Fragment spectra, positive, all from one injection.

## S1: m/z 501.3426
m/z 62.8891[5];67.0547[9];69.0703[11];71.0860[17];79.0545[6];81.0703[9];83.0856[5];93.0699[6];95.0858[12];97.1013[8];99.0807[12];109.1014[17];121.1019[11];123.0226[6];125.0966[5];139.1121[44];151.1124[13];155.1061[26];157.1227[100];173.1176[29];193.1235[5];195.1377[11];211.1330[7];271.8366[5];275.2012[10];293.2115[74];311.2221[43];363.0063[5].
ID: Candidate ion formulas, none certain: C27H49O8+, score 0.85. The first would be C27H48O8 as [M+H]+. Under C27H49O8+: peaks explained: 311.2221 C18H31O4+, 293.2115 C18H29O3+, 275.2012 C18H27O2+, 211.1330 C12H19O3+, 195.1377 C12H19O2+, 193.1235 C12H17O2+, 173.1176 C9H17O3+, 157.1227 C9H17O2+, 155.1061 C9H15O2+, 151.1124 C10H15O+, 139.1121 C9H15O+, 125.0966 C8H13O+, 121.1019 C9H13+, 109.1014 C8H13+, 99.0807 C6H11O+, 97.1013 C7H13+, 95.0858 C7H11+, 93.0699 C7H9+, 83.0856 C6H11+, 81.0703 C6H9+, 79.0545 C6H7+, 71.0860 C5H11+, 69.0703 C5H9+, 67.0547 C5H7+. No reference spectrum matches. Elutes at 9.8 min.

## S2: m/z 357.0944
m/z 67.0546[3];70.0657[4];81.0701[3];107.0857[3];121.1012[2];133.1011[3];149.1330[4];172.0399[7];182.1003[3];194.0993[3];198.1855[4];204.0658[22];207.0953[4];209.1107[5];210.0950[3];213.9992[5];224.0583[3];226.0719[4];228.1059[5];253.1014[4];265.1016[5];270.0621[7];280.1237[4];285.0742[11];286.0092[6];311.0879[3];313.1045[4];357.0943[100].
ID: Mass differences fit CO2 to 313.1045, CH2O2 to 311.0879. Fragments with one fitting formula: 149.1330 C11H17+, 133.1011 C10H13+, 121.1012 C9H13+, 107.0857 C8H11+, 81.0701 C6H9+, 70.0657 C4H8N+, 67.0546 C5H7+. Often a marker: 70.0657 (proline immonium); isomers are possible. No formula scored well. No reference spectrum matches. Elutes at 7.7 min.

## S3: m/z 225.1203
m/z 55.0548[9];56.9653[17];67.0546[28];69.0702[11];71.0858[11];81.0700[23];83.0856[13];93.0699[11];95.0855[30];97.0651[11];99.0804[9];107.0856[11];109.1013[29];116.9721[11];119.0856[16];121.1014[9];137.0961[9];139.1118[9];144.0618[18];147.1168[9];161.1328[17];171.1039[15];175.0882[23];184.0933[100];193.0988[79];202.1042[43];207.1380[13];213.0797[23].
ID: Fragments with one fitting formula: 161.1328 C12H17+, 99.0804 C6H11O+, 97.0651 C6H9O+, 95.0855 C7H11+, 83.0856 C6H11+, 81.0700 C6H9+, 71.0858 C5H11+, 69.0702 C5H9+, 67.0546 C5H7+, 55.0548 C4H7+. No formula scored well. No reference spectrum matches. Elutes at 10.0 min.

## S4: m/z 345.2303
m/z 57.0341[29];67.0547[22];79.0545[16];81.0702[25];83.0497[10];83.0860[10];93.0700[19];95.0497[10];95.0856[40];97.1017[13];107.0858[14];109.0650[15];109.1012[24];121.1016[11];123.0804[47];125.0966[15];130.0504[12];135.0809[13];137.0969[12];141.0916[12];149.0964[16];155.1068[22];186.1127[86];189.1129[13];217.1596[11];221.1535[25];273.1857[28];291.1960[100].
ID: Fragments with one fitting formula: 155.1068 C9H15O2+, 141.0916 C8H13O2+, 137.0969 C9H13O+, 135.0809 C9H11O+, 130.0504 C5H8NO3+, 125.0966 C8H13O+, 123.0804 C8H11O+, 121.1016 C9H13+, 109.1012 C8H13+, 109.0650 C7H9O+, 107.0858 C8H11+, 97.1017 C7H13+, 95.0856 C7H11+, 95.0497 C6H7O+, 93.0700 C7H9+, 83.0860 C6H11+, 83.0497 C5H7O+, 81.0702 C6H9+, 79.0545 C6H7+, 67.0547 C5H7+, 57.0341 C3H5O+. No formula scored well. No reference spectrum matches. Elutes at 8.1 min.

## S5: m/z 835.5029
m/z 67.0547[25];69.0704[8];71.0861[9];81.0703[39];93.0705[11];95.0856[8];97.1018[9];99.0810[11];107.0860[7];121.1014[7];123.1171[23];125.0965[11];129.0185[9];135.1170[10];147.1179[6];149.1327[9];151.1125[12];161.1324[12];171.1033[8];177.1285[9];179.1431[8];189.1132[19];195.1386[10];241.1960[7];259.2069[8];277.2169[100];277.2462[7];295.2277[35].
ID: Fragments with one fitting formula: 161.1324 C12H17+, 151.1125 C10H15O+, 149.1327 C11H17+, 135.1170 C10H15+, 129.0185 C5H5O4+, 125.0965 C8H13O+, 123.1171 C9H15+, 121.1014 C9H13+, 107.0860 C8H11+, 99.0810 C6H11O+, 97.1018 C7H13+, 95.0856 C7H11+, 93.0705 C7H9+, 81.0703 C6H9+, 71.0861 C5H11+, 69.0704 C5H9+, 67.0547 C5H7+. No formula scored well. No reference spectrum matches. Elutes at 9.1 min.

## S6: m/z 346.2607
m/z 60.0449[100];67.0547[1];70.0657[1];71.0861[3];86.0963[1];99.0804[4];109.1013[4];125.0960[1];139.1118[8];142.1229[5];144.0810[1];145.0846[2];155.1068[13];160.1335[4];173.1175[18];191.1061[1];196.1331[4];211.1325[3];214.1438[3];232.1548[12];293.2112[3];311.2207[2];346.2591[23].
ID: Fragments with one fitting formula: 173.1175 C9H17O3+, 155.1068 C9H15O2+, 139.1118 C9H15O+, 60.0449 C2H6NO+. No formula scored well. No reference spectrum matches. Elutes at 6.9 min.

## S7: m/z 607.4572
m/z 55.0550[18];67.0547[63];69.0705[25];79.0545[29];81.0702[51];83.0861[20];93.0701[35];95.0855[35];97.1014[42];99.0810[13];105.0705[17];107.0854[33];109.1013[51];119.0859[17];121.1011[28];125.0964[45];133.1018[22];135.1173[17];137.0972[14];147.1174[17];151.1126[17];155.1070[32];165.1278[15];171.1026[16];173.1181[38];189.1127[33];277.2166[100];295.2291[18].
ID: Tentative composition C36H63O7+. This ion alone may not settle the call. Elutes at 11.1 min.
Peak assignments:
- 277.2166 C18H29O2+
- 189.1127 C9H17O4+
- 173.1181 C9H17O3+
- 171.1026 C9H15O3+
- 165.1278 C11H17O+
- 155.1070 C9H15O2+
- 151.1126 C10H15O+
- 147.1174 C11H15+
- 137.0972 C9H13O+
- 135.1173 C10H15+
- 133.1018 C10H13+
- 125.0964 C8H13O+
- 121.1011 C9H13+
- 119.0859 C9H11+
- 109.1013 C8H13+
- 107.0854 C8H11+
- 105.0705 C8H9+
- 99.0810 C6H11O+
- 97.1014 C7H13+
- 95.0855 C7H11+
- 93.0701 C7H9+
- 83.0861 C6H11+
- 81.0702 C6H9+
- 79.0545 C6H7+
- 69.0705 C5H9+
- 67.0547 C5H7+
- 55.0550 C4H7+

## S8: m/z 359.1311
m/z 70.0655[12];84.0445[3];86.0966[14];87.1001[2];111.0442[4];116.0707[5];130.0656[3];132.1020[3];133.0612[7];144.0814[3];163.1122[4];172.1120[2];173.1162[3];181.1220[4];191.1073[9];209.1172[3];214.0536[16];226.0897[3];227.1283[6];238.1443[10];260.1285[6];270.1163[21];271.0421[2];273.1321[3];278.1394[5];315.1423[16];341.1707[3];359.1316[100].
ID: Mass differences fit CO2 to 315.1423. Fragments with one fitting formula: 163.1122 C11H15O+, 144.0814 C10H10N+, 132.1020 C6H14NO2+, 130.0656 C9H8N+, 116.0707 C5H10NO2+, 111.0442 C6H7O2+, 86.0966 C5H12N+, 84.0445 C4H6NO+, 70.0655 C4H8N+. Often a marker: 130.0656 (indole methylene), 86.0966 (leucine or isoleucine immonium), 70.0655 (proline immonium); isomers are possible. No formula scored well. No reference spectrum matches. Elutes at 6.3 min.

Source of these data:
Organism: Bacteroides thetaiotaomicron
Instrument: Q Exactive
Strain: VPI-5482
Extract: C18 SPE, methanol-water (1:1)
Time: 0 h
Medium: PSB
Method: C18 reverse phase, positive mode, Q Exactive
Treatment: Tomato extract
Study: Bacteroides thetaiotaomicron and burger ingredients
